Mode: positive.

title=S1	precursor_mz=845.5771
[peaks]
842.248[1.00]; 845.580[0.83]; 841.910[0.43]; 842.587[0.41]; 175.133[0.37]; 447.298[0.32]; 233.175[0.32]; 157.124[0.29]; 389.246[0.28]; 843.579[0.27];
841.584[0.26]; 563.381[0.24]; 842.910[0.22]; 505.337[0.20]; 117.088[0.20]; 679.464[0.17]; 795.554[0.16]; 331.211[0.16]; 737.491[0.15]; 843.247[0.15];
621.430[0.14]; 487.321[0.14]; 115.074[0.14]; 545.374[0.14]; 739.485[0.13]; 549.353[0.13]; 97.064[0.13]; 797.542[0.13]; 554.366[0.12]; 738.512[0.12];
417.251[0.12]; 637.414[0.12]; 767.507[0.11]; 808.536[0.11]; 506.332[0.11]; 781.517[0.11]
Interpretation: Tentative composition C46H83N2NaO8P+. Another ion of the same compound would help confirm this. RT 570 s.

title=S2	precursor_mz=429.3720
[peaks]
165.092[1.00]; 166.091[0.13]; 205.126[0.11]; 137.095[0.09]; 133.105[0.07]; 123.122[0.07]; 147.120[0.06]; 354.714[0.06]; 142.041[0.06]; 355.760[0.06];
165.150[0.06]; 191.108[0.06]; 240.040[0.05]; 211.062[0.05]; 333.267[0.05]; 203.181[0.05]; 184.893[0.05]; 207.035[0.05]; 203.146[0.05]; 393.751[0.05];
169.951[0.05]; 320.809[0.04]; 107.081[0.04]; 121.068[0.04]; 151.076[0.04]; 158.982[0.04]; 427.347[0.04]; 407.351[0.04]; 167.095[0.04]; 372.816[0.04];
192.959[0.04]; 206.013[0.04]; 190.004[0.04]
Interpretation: Tentative composition C29H49O2+. RT 527 s.

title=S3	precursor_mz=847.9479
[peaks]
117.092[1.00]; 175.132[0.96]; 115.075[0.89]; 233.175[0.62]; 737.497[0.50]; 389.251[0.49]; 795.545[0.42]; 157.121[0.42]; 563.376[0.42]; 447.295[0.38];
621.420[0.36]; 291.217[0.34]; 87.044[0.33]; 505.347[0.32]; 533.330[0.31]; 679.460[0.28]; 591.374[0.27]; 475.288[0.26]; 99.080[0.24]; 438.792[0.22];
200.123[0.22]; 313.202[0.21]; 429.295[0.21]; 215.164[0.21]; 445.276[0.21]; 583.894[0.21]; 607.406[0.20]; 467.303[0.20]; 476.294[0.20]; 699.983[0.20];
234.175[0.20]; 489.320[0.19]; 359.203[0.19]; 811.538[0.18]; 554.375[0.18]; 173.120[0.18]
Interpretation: Low-mass fragments fit 115.075 C6H11O2+, 99.080 C6H11O+, 87.044 C4H7O2+. RT 585 s.

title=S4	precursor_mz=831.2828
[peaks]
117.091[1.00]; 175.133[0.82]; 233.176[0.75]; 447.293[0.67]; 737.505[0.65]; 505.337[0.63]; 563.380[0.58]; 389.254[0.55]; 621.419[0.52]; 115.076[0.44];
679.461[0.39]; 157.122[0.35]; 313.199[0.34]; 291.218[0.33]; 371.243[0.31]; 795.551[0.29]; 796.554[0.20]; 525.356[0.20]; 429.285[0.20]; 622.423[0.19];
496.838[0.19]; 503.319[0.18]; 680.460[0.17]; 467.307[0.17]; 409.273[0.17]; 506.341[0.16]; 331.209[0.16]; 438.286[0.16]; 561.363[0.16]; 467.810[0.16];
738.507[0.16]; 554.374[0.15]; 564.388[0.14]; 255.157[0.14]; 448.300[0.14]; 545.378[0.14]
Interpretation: Low-mass fragments fit 157.122 C9H17O2+, 117.091 C6H13O2+. RT 591 s.

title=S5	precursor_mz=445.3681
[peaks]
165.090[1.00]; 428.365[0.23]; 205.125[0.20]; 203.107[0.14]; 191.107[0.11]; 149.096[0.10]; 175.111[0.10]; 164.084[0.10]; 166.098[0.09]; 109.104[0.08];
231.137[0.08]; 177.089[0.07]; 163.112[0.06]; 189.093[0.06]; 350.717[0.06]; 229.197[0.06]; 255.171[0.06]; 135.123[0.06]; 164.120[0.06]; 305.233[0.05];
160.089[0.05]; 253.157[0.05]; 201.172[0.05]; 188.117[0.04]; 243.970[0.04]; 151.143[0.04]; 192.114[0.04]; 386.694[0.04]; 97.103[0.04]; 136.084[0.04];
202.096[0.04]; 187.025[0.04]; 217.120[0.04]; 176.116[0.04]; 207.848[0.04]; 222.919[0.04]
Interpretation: Tentative composition C29H49O3+. RT 526 s.
Ranked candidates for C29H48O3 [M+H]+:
Cc1c(C)c2c(c(C)c1O)CC(=O)C(C)(CCCC(C)CCCC(C)CCCC(C)C)O2 7%
Cc1c(C)c2c(c(C)c1O)CCC(C)(CCCC(C)CCCC(C)CCCC1(C)CO1)O2 (in silico) 6%
Cc1c(C)c2c(c(C)c1O)CCC(C)(CCCC(C)CCCC(C)CCCC(C)C=O)O2 (in silico) 5%
none of these 82%
Peak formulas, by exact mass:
149.096 C10H13O+
163.112 C11H15O+
165.090 C10H13O2+
175.111 C12H15O+
203.107 C13H15O2+
231.137 C15H19O2+
428.365 C29H48O2+•

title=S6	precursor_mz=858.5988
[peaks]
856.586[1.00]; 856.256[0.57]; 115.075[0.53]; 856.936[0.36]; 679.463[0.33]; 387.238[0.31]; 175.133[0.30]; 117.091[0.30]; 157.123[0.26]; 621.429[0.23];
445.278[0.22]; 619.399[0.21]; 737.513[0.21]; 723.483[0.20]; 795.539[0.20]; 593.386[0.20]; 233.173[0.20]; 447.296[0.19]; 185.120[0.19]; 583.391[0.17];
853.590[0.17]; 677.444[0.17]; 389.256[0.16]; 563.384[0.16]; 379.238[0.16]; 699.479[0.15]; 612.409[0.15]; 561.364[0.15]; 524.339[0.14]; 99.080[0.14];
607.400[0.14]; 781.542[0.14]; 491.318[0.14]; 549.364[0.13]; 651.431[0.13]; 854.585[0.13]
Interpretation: Low-mass fragments fit 117.091 C6H13O2+, 99.080 C6H11O+. RT 594 s.

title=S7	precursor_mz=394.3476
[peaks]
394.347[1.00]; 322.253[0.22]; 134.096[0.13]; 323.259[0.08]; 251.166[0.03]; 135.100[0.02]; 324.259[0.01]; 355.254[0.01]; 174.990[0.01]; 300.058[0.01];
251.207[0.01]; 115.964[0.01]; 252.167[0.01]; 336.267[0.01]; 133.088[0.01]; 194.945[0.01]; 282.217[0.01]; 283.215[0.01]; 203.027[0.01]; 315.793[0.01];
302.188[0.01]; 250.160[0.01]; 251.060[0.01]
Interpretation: [M+H]+ of C28H43N; best candidate, uncertain: DODPA, CC(C)(C)CC(C)(C)c1ccc(Nc2ccc(C(C)(C)CC(C)(C)C)cc2)cc1. Likely class: Benzene and substituted derivatives. RT 581 s.
Ranked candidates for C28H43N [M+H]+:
DODPA, CC(C)(C)CC(C)(C)c1ccc(Nc2ccc(C(C)(C)CC(C)(C)C)cc2)cc1 67%
CCCCCC(C)(C)c1ccc(Nc2ccc(C(C)(C)CCCCC)cc2)cc1 12%
CCC(C)(C)C(C)(C)c1ccc(Nc2ccc(C(C)(C)C(C)(C)CC)cc2)cc1 4%
none of these 17%
Peak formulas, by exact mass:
134.096 C9H12N+
322.253 C23H32N+
394.347 C28H44N+ precursor

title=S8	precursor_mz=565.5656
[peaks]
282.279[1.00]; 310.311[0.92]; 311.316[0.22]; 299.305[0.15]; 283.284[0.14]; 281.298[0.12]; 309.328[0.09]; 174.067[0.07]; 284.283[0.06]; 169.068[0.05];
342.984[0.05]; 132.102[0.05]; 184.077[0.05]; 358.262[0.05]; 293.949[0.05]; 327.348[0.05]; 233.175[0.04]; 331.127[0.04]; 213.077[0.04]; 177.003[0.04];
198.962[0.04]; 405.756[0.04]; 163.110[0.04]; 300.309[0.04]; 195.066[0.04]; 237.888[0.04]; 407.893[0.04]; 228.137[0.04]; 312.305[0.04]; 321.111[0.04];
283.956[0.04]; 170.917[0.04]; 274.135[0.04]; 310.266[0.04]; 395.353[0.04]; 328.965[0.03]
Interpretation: Composition C36H73N2O2+; not identified further. A better scan would help confirm this. RT 535 s.

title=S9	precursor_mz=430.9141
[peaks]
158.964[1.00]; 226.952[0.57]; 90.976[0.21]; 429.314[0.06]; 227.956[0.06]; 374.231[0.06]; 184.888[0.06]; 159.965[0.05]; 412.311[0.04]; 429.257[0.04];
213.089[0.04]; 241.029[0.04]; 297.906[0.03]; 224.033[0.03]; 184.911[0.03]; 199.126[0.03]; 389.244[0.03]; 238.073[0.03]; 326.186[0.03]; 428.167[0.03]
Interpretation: Reads as salt cluster ion (C6H6O12Na7+). RT 728 s.

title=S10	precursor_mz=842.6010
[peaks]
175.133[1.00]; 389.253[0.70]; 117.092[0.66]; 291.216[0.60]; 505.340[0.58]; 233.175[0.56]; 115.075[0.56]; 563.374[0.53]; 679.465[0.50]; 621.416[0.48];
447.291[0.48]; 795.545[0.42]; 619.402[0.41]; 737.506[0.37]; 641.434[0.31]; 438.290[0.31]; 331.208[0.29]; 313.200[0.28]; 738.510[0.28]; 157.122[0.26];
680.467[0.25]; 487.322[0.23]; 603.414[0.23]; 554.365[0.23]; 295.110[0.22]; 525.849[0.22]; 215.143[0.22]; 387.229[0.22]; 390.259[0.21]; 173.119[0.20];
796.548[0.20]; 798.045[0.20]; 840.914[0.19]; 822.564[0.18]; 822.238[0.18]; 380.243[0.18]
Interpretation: Low-mass fragments fit 157.122 C9H17O2+, 115.075 C6H11O2+. RT 567 s.

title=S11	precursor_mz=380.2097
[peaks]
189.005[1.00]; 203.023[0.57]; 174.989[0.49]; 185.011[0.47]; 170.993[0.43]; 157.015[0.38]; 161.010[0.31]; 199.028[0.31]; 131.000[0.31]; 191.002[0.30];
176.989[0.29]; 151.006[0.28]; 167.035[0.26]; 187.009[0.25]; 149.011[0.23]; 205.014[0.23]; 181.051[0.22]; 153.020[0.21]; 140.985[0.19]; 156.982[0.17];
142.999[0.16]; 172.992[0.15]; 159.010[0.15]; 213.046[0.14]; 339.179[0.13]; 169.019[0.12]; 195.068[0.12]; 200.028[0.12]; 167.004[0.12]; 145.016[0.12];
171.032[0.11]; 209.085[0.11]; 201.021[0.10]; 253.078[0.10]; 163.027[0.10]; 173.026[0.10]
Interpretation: Likely metal adduct ion. RT 501 s.

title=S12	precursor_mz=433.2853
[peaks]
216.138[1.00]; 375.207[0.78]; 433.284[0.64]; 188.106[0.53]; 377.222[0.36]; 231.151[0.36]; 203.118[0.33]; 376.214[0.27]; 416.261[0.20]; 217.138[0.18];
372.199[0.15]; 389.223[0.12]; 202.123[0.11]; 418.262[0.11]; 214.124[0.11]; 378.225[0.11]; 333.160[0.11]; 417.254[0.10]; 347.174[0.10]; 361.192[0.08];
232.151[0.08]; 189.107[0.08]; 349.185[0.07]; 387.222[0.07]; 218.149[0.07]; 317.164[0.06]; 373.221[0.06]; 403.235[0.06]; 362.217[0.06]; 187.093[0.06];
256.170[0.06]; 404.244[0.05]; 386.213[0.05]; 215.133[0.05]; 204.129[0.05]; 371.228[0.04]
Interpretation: Tentative composition C28H37N2O2+. A better scan would help confirm this. RT 515 s.

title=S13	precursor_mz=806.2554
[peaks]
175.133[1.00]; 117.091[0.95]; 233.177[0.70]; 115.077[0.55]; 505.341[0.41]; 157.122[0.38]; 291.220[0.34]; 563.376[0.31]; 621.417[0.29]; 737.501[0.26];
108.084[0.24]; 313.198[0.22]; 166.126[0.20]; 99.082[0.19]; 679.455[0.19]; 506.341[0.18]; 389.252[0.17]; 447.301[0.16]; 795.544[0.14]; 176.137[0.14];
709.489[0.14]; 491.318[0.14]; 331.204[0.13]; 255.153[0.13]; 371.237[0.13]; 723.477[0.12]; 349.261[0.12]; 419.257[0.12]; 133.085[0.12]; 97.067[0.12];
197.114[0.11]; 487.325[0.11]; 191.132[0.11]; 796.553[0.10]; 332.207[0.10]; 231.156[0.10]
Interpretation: Low-mass fragments fit 157.122 C9H17O2+, 117.091 C6H13O2+. RT 554 s.

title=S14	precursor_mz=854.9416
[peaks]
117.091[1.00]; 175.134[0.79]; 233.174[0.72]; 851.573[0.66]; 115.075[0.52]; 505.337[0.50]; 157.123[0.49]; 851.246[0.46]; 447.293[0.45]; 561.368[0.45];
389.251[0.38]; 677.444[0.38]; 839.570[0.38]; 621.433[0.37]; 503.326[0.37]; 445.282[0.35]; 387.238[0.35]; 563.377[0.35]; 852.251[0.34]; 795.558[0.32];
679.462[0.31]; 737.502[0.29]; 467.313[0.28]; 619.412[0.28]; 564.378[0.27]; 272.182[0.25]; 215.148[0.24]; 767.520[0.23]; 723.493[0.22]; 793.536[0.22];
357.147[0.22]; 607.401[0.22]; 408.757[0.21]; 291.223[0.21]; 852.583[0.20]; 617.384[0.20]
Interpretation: Low-mass fragments fit 117.091 C6H13O2+, 115.075 C6H11O2+. RT 600 s.

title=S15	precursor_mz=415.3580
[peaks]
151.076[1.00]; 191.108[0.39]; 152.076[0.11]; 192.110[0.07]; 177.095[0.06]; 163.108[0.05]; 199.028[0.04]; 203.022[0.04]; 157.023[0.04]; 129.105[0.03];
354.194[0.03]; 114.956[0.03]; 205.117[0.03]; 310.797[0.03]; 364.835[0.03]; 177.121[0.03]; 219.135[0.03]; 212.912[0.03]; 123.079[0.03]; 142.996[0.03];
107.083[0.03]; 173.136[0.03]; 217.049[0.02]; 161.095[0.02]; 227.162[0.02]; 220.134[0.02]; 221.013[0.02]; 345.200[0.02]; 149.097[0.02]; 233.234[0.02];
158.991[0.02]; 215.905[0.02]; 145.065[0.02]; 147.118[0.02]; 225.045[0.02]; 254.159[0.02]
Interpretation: Tentative composition C28H47O2+. A better scan would help confirm this. RT 510 s.
Ranked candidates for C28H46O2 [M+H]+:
dehydro-gamma-tocopherol, Cc1c(O)cc2c(c1C)OC(C)(CCCC(C)CCCC(C)CCCC(C)C)C=C2 15%
CC(C)=CCCC(C)CCCC(C)CCCC1(C)CCc2cc(O)c(C)c(C)c2O1 5%
CC(=CCCC1(C)CCc2cc(O)c(C)c(C)c2O1)CCCC(C)CCCC(C)C 5%
CC(=CCCC(C)CCCC1(C)CCc2cc(O)c(C)c(C)c2O1)CCCC(C)C 4%
CC(C)=CCCC(C)CCCC(C)CCCC1(C)CCc2c(C)c(O)cc(C)c2O1 3%
none of these 68%
Peak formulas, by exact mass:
151.076 C9H11O2+

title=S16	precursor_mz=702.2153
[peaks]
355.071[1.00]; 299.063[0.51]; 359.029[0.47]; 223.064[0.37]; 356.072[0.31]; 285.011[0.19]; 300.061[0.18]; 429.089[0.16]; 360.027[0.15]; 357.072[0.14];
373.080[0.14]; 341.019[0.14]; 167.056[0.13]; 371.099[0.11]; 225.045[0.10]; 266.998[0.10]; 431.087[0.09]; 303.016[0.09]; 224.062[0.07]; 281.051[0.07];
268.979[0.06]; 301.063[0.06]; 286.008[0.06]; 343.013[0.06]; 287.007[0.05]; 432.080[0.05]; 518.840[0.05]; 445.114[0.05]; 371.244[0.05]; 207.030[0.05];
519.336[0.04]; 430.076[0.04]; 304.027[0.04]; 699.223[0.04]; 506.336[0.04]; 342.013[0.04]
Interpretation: Likely siloxane background ion. RT 558 s.

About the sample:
Species: Mus musculus
Acquired on: impact
Method: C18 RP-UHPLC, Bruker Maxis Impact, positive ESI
Extract: methanol-water (1:1)
Health: healthy
Material: caecum tissue
Project: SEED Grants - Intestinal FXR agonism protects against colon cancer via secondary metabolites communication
